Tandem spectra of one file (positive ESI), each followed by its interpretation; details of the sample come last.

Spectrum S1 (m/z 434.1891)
(70.065 5) C4H8N+
(72.081 18) C4H10N+
(84.081 3) C5H10N+
(107.994 2) C2H6NS2+
(110.096 3) C7H12N+
(112.039 4) C5H6NO2+
(112.112 5) C7H14N+
(127.087 12) C6H11N2O+
(129.138 3) C7H17N2+
(151.087 3) C8H11N2O+
(153.102 2) C8H13N2O+
(159.059 3) C6H11N2OS+
(169.097 37) C8H13N2O2+
(183.113 4) C9H15N2O2+
(198.160 2) C10H20N3O+
(201.069 23)
(215.085 2)
(222.160 2) C12H20N3O+
(235.057 4)
(240.170 5) C12H22N3O2+
(252.083 2) C8H18N3O2S2+
(257.197 4) C12H25N4O2+
(266.099 2) C9H20N3O2S2+
(267.181 2) C13H23N4O2+
(272.142 4) C12H22N3O2S+
(289.169 2) C12H25N4O2S+
(304.115 3) C12H22N3O2S2+
(306.130 4) C12H24N3O2S2+
(323.157 9) C12H27N4O2S2+
(347.156 2) C14H27N4O2S2+
(374.167 3) C15H28N5O2S2+
(375.152 3) C15H27N4O3S2+
(392.178 5) C15H30N5O3S2+
(416.178 7) C17H30N5O3S2+
(434.189 100) precursor
Assignment: Ion C17H32N5O4S2+, likely [M+H]+ of C17H31N5O4S2; structure open. Likely class: Carboxylic acids and derivatives. Confidence 0.87. tR 25 s.

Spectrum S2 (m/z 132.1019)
(55.055 2) C4H7+
(58.066 10) C3H8N+
(59.073 6)
(60.056 1)
(60.081 5) C3H10N+
(61.011 1)
(69.070 1) C5H9+
(70.065 1) C4H8N+
(71.050 1) C4H7O+
(72.937 1)
(73.029 1) C3H5O2+
(73.065 4) C4H9O+
(81.045 1)
(82.014 1)
(84.081 1) C5H10N+
(86.060 1) C4H8NO+
(86.097 7) C5H12N+
(87.026 1)
(87.055 1)
(90.055 11) C3H8NO2+
(90.091 1) C4H12NO+
(90.948 1)
(95.060 1)
(96.081 1) C6H10N+
(100.024 4)
(101.060 1) C5H9O2+
(114.091 2) C6H12NO+
(118.035 1)
(122.019 1)
(123.079 1)
(132.102 100) precursor
Assignment: Ion C6H14NO2+, likely [M+H]+ of C6H13NO2; structure open. This scan alone may not settle the call. Confidence 0.75. tR 17 s.

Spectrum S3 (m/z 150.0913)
(51.943 2)
(94.065 10) C6H8N+
(97.007 2)
(99.003 5)
(105.070 12) C8H9+
(106.065 4) C7H8N+
(121.065 8) C8H9O+
(122.019 17)
(122.060 9) C7H8NO+
(122.069 2)
(129.066 2)
(132.003 2)
(133.051 3)
(133.064 10) C9H9O+
(150.091 100) precursor
Assignment: The ion is C9H12NO+. Confidence 1.00. tR 29 s.

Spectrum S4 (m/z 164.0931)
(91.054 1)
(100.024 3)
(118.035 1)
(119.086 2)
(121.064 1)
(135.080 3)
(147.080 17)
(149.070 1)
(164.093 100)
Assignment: Ion formula probably C7H10N5+. This scan alone may not settle the call. tR 25 s.

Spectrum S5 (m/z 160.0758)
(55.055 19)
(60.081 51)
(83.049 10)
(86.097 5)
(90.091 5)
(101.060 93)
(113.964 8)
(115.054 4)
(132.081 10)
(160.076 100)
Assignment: Ion C10H10NO+, likely [M+H]+ of C10H9NO; structure open. tR 26 s.

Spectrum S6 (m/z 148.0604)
(70.065 11) C4H8N+
(84.044 100) C4H6NO+
(85.084 13)
(102.055 32) C4H8NO2+
(130.029 9)
(130.050 23) C5H8NO3+
(130.097 11)
(131.090 5)
(148.060 5) precursor
Assignment: Ion C5H10NO4+, likely [M+H]+ of C5H9NO4; structure open. This scan alone may not settle the call. Confidence 0.85. tR 21 s.
Structure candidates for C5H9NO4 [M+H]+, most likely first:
  glutamic acid, NC(CCC(=O)O)C(=O)O (30%)
  4-Hydroxyglutamate semialdehyde, NC(CC(O)C=O)C(=O)O (11%)
  something else (59%)

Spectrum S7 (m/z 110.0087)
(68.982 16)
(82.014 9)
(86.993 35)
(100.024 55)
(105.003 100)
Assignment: Probably not a sample metabolite as such: magnesium adduct ion, MgC3H4NO2+. Confidence 0.96. tR 15 s.

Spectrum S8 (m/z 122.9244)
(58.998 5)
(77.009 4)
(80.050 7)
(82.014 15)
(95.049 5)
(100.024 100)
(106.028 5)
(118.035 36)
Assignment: Formula: undetermined. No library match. tR 19 s.

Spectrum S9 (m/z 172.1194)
(70.065 100) C4H8N+
(84.081 7)
(100.076 4)
(101.079 5)
(112.087 49) C5H10N3+
(113.071 5) C5H9N2O+
(155.118 14)
(172.119 12) precursor
Assignment: Ion formula probably C6H14N5O+. Confidence 0.86. tR 23 s.

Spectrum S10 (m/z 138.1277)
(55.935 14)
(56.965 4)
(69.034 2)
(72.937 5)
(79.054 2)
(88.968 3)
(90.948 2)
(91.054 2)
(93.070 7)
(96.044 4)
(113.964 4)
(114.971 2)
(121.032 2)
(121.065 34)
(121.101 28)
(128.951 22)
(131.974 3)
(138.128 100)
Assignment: The ion is C9H16N+. tR 29 s.

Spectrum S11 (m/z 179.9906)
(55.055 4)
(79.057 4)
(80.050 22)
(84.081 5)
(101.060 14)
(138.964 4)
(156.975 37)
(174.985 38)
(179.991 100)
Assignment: Likely inorganic or metal-containing ion. This scan alone may not settle the call. Confidence 0.78. tR 15 s.

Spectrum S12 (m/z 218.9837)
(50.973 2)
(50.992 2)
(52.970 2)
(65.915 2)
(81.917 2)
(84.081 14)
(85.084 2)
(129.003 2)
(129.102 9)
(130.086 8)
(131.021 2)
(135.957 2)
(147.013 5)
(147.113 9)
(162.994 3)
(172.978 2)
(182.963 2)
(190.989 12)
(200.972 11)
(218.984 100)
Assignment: Likely inorganic or metal-containing ion. This scan alone may not settle the call. Confidence 0.78. tR 15 s.

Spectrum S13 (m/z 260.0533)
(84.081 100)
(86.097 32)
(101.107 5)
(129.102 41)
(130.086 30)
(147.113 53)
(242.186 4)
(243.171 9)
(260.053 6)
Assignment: Formula: undetermined. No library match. tR 20 s.

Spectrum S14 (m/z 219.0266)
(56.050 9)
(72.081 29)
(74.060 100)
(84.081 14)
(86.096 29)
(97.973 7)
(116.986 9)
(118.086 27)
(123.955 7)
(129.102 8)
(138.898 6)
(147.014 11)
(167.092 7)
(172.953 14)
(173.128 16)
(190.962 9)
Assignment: Small ions: 74.060 C3H8NO+, 56.050 C3H6N+. Formula: undetermined. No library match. tR 21 s.

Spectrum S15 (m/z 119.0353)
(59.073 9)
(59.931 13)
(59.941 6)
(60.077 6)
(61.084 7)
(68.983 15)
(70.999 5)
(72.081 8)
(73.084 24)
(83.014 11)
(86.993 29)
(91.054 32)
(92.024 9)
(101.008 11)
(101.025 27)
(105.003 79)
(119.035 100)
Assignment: Ion formula probably C5H3N4+. Another ion of the same compound would help confirm this. tR 18 s.

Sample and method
Source given for the study: environmental samples
MS platform: Q Exactive
Sample: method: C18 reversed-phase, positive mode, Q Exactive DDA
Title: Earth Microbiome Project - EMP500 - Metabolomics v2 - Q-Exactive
